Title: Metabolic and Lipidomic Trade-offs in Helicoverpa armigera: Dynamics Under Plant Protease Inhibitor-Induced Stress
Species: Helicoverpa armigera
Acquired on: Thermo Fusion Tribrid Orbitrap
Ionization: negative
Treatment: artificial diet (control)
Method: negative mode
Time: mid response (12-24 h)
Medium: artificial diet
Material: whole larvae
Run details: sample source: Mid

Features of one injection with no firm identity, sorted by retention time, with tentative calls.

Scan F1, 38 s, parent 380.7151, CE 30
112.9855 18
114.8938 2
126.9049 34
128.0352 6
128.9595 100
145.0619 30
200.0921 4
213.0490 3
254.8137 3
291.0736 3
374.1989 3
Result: Reads as inorganic or metal-containing ion. The spectrum may be mixed.

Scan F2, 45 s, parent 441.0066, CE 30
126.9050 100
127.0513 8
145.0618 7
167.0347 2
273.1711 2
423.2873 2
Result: No annotation. The spectrum may be mixed.

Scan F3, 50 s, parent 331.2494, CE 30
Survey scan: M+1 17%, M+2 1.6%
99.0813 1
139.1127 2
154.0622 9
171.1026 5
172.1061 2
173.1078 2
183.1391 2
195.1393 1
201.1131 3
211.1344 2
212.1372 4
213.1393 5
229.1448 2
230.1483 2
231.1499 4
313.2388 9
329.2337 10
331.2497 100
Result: The ion is C18H35O5-.

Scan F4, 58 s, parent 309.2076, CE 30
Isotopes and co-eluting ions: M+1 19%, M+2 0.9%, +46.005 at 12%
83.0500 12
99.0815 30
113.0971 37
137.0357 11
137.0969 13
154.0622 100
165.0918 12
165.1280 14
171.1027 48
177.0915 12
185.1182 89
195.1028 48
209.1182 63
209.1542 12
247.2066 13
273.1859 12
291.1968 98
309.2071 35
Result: The ion is C18H29O4-.
Peak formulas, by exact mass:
  309.2071 C18H29O4- (precursor)
  291.1968 C18H27O3- (loss of H2O)
  273.1859 C18H25O2- (loss of 2 H2O)
  247.2066 C17H27O- (loss of CH2O3)
  209.1542 C13H21O2- (loss of C5H8O2)
  209.1182 C12H17O3- (loss of C6H12O)
  195.1028 C11H15O3- (loss of C7H14O)
  185.1182 C10H17O3- (loss of C8H12O)
  177.0915 C11H13O2- (loss of C7H16O2)
  171.1027 C9H15O3- (loss of C9H14O)
  165.1280 C11H17O- (loss of C7H12O3)
  165.0918 C10H13O2- (loss of C8H16O2)
  137.0969 C9H13O- (loss of C9H16O3)
  113.0971 C7H13O- (loss of C11H16O3)
  99.0815 C6H11O-
  83.0500 C5H7O-

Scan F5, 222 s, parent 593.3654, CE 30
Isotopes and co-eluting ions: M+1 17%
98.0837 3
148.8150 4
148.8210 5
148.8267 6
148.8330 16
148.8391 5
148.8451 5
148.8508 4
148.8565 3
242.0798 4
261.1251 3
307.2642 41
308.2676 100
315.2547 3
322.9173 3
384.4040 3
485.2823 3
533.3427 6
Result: The ion is C29H55NO9P-. What was isolated is the M+1 isotope of that ion.

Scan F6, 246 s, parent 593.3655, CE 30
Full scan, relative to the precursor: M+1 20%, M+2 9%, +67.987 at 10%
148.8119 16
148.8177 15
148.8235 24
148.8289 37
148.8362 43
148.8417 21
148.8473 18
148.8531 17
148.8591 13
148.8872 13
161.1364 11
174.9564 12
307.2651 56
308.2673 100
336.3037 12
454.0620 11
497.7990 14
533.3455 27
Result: The ion is C29H55NO9P-. What was isolated is the M+1 isotope of that ion.

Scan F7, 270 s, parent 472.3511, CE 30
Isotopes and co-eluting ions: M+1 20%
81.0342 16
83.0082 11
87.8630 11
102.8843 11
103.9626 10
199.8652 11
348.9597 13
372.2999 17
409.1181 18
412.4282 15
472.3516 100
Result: Best ion formula, uncertain: C30H47O4-. What was isolated is the M+1 isotope of that ion.

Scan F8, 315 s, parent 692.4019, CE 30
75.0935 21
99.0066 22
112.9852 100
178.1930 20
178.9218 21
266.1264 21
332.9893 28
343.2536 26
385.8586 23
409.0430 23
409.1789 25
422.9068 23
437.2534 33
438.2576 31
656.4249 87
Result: Best ion formula, uncertain: C39H60ClO8-. What was isolated is the M+1 isotope of that ion.

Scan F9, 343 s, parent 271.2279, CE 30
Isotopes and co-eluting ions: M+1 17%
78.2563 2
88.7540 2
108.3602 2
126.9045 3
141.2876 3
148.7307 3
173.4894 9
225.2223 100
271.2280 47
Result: The ion is C16H31O3-. Likely class: Fatty Acyls. This scan alone may not settle the call.
Peak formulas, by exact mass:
  271.2280 C16H31O3- (precursor)
  225.2223 C15H29O- (loss of CH2O2)

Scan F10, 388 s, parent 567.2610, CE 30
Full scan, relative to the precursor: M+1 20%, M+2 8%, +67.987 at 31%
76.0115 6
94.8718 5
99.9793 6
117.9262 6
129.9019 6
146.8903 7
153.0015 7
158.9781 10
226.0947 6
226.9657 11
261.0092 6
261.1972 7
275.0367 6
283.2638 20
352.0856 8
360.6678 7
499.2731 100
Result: Unassigned.

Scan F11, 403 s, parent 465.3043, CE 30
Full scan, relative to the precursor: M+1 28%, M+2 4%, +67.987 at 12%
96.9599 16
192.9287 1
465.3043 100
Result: Ion C27H45O4S-, likely [M-H]- of C27H46O4S; structure open. Likely class: Steroids and steroid derivatives. This scan alone may not settle the call.
Possible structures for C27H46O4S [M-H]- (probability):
  cholesterol sulfate, CC(C)CCCC(C)C1CCC2C3CC=C4CC(OS(=O)(=O)O)CCC4(C)C3CCC12C (0.37)
  CC(C)CCCC(C)C1CCC2C3CC=C4C(OS(=O)(=O)O)CCCC4(C)C3CCC12C (0.13)
  CC(CCC(C)(C)C)C1CCC2C3CC=C4CC(OS(=O)(=O)O)CCC4(C)C3CCC12C (0.08)
  CC(C)CCCC(C)C1CC2C3CC=C4CC(OS(=O)(=O)O)CCC4(C)C3CCC2(C)C1 (0.06)
  CC(C)CCCC(C)C1CCC2C3CC=C4CCCC(OS(=O)(=O)O)C4(C)C3CCC12C (0.06)
  not listed (0.30)
Peak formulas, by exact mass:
  465.3043 C27H45O4S- (precursor)
  96.9599 HO4S-

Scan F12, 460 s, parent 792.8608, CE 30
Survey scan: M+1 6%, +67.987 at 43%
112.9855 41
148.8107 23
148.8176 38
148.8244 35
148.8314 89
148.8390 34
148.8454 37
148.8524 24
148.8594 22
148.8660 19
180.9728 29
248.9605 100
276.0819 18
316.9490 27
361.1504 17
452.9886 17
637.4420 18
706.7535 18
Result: Reads as salt cluster ion (C12O12F18Na5-).

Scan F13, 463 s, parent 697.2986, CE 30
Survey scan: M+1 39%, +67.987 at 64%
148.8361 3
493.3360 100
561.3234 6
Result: Tentative formulas, best first: C36H45N2O12- 0.30.

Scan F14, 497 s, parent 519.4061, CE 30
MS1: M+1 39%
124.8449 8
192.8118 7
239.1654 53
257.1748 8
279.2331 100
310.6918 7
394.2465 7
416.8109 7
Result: Best ion formula, uncertain: C32H55O5-.
Peak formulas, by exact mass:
  279.2331 C18H31O2-
  239.1654 C14H23O3-

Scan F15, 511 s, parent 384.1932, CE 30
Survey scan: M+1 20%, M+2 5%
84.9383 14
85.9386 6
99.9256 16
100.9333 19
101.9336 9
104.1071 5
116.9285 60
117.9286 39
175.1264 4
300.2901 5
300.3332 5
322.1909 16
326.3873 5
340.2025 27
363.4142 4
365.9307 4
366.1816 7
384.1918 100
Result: Mass differences fit H2O to 366.1816, CO2 to 340.2025.

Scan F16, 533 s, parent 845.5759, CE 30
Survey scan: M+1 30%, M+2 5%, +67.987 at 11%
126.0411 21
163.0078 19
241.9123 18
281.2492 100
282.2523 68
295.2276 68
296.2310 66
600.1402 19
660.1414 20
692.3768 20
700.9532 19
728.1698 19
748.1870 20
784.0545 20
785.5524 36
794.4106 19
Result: The ion is C45H83NO11P-. What was isolated is the M+1 isotope of that ion.

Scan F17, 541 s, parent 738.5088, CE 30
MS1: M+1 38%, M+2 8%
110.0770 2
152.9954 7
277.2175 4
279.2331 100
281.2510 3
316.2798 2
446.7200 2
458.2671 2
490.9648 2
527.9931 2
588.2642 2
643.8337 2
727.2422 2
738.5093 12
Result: Ion C41H73NO8P-, likely [M-H]- of C41H74NO8P; structure open. Likely class: Glycerophospholipids. This scan alone may not settle the call.
Peak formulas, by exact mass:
  738.5093 C41H73NO8P- (precursor)
  279.2331 C18H31O2-
  152.9954 C3H6O5P-

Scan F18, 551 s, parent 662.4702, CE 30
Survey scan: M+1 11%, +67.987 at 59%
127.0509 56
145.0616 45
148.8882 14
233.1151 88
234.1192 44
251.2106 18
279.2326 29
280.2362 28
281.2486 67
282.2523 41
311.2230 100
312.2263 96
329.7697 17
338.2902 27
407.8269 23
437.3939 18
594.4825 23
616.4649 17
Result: Mass differences fit CH2O2 to 616.4649.

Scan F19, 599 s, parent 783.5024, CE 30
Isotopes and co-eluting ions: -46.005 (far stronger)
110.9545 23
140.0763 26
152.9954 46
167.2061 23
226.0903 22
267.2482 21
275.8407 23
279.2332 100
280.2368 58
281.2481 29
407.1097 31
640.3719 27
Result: The ion is C42H73NO10P-. Likely class: Glycerophospholipids. What was isolated is the M+1 isotope of that ion.

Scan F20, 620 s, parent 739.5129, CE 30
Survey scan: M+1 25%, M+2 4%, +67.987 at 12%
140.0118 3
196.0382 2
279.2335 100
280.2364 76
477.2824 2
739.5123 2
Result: Lipid PE 36:4 (C41H74NO8P, [M-H]-); chains and positions are not fixed. What was isolated is the M+1 isotope of that ion.

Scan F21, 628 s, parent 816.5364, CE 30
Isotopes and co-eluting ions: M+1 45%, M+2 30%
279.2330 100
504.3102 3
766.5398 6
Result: Best ion formula, uncertain: C44H80ClNO8P-.
Peak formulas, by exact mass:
  279.2330 C18H31O2-

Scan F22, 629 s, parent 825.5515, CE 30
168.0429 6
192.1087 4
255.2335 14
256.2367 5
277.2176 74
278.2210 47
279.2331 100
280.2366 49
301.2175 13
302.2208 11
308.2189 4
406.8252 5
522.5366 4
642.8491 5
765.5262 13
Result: Lipid PC 36:5 (C44H78NO8P, [M+HCOO]-); chains and positions are not fixed. What was isolated is the M+1 isotope of that ion. The spectrum may be mixed.

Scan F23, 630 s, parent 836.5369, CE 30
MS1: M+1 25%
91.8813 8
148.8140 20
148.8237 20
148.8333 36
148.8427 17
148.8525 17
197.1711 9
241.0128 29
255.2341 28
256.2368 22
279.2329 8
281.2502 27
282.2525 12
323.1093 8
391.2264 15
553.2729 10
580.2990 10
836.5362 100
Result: Best ion formula, uncertain: C43H80O13P-. What was isolated is the M+1 isotope of that ion.

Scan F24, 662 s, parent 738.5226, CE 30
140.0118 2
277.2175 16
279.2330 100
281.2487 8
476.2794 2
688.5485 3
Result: Tentative formulas, best first: C47H68N3O4- 0.14.

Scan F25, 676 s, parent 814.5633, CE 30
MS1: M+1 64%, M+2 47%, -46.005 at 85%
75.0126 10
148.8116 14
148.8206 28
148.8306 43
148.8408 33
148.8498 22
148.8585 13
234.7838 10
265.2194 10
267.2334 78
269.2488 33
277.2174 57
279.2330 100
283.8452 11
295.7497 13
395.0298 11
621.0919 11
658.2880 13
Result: Best ion formula, uncertain: C44H81NO10P-. This ion alone may not settle the call.
Peak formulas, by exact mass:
  279.2330 C18H31O2-
  277.2174 C18H29O2-
  269.2488 C17H33O2-
  267.2334 C17H31O2-
